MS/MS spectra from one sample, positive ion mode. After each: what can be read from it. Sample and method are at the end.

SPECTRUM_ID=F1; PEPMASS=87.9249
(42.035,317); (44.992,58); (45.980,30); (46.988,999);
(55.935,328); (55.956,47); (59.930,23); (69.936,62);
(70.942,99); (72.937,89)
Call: Reads as inorganic or metal-containing ion.

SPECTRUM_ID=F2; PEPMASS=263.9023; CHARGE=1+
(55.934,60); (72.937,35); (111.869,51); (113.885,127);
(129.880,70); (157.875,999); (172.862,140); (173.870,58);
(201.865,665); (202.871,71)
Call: Reads as inorganic or metal-containing ion.

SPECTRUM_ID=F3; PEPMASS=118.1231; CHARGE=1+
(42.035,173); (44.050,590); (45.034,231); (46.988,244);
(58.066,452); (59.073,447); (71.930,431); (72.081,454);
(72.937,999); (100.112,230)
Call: Composition C6H16NO+; not identified further.
Fragment ions: 100.112 C6H14N+ loss of H2O; 72.081 C4H10N+ loss of C2H6O; 58.066 C3H8N+ loss of C3H8O; 45.034 C2H5O+ loss of C4H11N; 44.050 C2H6N+ loss of C4H10O; 42.035 C2H4N+ loss of C4H12O

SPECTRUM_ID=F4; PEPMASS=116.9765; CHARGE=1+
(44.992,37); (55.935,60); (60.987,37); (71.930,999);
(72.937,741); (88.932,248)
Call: Reads as inorganic or metal-containing ion.

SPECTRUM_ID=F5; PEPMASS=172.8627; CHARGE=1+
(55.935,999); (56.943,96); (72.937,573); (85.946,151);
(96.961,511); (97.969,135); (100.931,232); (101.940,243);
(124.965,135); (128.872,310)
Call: Reads as inorganic or metal-containing ion.

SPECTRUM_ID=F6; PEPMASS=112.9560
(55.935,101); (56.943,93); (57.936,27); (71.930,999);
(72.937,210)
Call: Reads as inorganic or metal-containing ion.

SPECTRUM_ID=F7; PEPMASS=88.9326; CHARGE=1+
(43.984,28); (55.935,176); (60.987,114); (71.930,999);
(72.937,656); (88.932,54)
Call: Reads as inorganic or metal-containing ion.

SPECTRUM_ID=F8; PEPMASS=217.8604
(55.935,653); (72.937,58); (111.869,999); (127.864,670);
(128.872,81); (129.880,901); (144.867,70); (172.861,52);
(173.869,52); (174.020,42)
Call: Reads as inorganic or metal-containing ion.

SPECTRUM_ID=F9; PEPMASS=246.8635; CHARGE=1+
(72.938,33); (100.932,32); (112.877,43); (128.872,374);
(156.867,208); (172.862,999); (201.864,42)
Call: Reads as inorganic or metal-containing ion.

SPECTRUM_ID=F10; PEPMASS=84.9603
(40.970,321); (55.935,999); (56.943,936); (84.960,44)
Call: Reads as inorganic or metal-containing ion.

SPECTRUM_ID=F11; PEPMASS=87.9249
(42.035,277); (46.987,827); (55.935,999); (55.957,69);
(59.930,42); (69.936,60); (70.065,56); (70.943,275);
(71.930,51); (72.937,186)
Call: Reads as inorganic or metal-containing ion.

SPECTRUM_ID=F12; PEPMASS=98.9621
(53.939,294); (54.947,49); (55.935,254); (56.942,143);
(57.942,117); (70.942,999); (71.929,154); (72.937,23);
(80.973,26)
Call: Reads as inorganic or metal-containing ion.

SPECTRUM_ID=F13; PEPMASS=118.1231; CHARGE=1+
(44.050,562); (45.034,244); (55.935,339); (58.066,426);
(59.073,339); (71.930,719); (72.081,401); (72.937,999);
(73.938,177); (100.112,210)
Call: Composition C6H16NO+; not identified further.
Fragment ions: 100.112 C6H14N+ loss of H2O; 72.081 C4H10N+ loss of C2H6O; 58.066 C3H8N+ loss of C3H8O; 45.034 C2H5O+ loss of C4H11N; 44.050 C2H6N+ loss of C4H10O

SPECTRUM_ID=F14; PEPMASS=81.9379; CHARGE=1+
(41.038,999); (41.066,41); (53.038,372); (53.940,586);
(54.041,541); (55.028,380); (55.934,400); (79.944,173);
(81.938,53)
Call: No confident match or formula.

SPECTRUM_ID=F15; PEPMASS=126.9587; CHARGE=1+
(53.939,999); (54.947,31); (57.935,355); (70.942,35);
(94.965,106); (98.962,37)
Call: Reads as inorganic or metal-containing ion.

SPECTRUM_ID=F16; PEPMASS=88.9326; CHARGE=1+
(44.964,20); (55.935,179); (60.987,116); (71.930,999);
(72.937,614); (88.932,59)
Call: Reads as inorganic or metal-containing ion.

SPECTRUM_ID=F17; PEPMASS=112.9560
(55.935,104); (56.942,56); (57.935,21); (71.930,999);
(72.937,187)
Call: Reads as inorganic or metal-containing ion.

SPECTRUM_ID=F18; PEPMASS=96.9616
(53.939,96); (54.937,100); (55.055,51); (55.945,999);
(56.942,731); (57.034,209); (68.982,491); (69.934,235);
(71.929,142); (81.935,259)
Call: Reads as inorganic or metal-containing ion.

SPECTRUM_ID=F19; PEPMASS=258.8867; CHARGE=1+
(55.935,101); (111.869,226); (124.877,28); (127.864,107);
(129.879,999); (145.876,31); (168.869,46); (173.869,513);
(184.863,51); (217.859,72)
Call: Reads as inorganic or metal-containing ion.

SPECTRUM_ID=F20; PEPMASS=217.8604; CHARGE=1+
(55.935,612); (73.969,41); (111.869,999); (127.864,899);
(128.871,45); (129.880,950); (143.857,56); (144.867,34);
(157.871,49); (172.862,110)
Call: Reads as inorganic or metal-containing ion.

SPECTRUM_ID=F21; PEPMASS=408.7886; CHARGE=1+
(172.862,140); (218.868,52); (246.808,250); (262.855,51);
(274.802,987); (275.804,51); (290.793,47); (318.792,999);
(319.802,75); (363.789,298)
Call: Reads as inorganic or metal-containing ion.

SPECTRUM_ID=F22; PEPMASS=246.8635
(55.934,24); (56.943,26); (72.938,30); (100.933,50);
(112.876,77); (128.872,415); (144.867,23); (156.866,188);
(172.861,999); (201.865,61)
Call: Reads as inorganic or metal-containing ion.

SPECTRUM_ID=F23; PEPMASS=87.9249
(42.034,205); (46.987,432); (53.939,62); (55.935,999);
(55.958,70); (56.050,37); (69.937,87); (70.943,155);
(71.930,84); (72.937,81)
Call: Reads as inorganic or metal-containing ion.

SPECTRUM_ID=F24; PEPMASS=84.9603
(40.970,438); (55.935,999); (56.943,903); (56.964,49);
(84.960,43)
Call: Reads as inorganic or metal-containing ion.

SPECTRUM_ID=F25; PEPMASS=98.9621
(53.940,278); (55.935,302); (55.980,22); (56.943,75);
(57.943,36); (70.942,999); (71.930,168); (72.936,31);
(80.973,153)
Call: Reads as inorganic or metal-containing ion.

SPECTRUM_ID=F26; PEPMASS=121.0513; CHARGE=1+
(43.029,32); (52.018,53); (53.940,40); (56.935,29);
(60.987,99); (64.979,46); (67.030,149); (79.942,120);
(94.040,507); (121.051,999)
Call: Tentatively Purine, c1ncc2nc[nH]c2n1 (C5H4N4, [M+H]+). The call may need more than this one scan.
Structure candidates for C5H4N4 [M+H]+, most likely first: Purine, c1ncc2nc[nH]c2n1 0.54; 4-aminopyrimidine-5-carbonitrile, N#Cc1cncnc1N 0.03; something else 0.43
Fragment ions: 121.051 C5H5N4+ (precursor); 94.040 C4H4N3+ loss of HCN; 67.030 C3H3N2+ loss of C2H2N2; 52.018 C3H2N+ loss of C2H3N3

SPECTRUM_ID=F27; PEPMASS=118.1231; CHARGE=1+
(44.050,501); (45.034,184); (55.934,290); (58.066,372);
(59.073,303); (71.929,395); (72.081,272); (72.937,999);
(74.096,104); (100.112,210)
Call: Composition C6H16NO+; not identified further.
Fragment ions: 100.112 C6H14N+ loss of H2O; 74.096 C4H12N+ loss of C2H4O; 72.081 C4H10N+ loss of C2H6O; 58.066 C3H8N+ loss of C3H8O; 45.034 C2H5O+ loss of C4H11N; 44.050 C2H6N+ loss of C4H10O

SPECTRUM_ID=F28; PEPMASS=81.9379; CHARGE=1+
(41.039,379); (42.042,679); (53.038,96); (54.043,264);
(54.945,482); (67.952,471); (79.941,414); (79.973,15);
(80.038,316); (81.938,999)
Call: Reads as inorganic or metal-containing ion. This scan alone may not settle the call.

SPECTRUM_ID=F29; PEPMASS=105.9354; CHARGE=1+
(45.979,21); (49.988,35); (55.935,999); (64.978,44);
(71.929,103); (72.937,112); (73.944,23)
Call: Reads as inorganic or metal-containing ion.

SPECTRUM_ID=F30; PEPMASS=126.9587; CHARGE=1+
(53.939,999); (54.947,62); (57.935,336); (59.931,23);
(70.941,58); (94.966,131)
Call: Reads as inorganic or metal-containing ion.

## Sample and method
Source: Homo sapiens
MS platform: 6545 Q-TOF LC/MS
Run details: dose: 30 uL injection
Title: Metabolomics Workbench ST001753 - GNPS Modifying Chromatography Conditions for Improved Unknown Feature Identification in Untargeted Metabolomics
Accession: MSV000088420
